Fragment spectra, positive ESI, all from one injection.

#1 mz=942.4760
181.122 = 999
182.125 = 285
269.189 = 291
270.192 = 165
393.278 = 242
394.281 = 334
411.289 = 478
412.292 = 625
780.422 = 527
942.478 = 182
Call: Ion C47H73O19+, likely [M+H]+ of C47H72O19; structure open. Class: Steroids and steroid derivatives. What was isolated is the M+1 isotope of that ion. Confidence 0.79. Eluted at 4.8 min.

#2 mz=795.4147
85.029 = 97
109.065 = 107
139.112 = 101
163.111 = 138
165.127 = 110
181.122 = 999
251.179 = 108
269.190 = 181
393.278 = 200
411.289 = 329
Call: Best ion formula, uncertain: C41H63O15+. Confidence 0.89. Eluted at 4.9 min.
Assigned peaks: 411.289 = C27H39O3+ | 393.278 = C27H37O2+ | 269.190 = C19H25O+ | 251.179 = C19H23+ | 181.122 = C11H17O2+ | 165.127 = C11H17O+ | 163.111 = C11H15O+ | 139.112 = C9H15O+ | 109.065 = C7H9O+ | 85.029 = C4H5O2+

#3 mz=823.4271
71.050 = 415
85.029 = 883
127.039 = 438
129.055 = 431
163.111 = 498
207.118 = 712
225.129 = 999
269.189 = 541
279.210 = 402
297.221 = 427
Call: Low-mass fragments fit 163.111 C11H15O+, 129.055 C6H9O3+, 85.029 C4H5O2+, 71.050 C4H7O+. No confident formula. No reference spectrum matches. Eluted at 4.9 min.

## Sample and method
Organism or sample type: Ruscus aculeatus
MS platform: Orbitrap Fusion
Setting: botanical garden, adult live plants
Material: stem
Dataset: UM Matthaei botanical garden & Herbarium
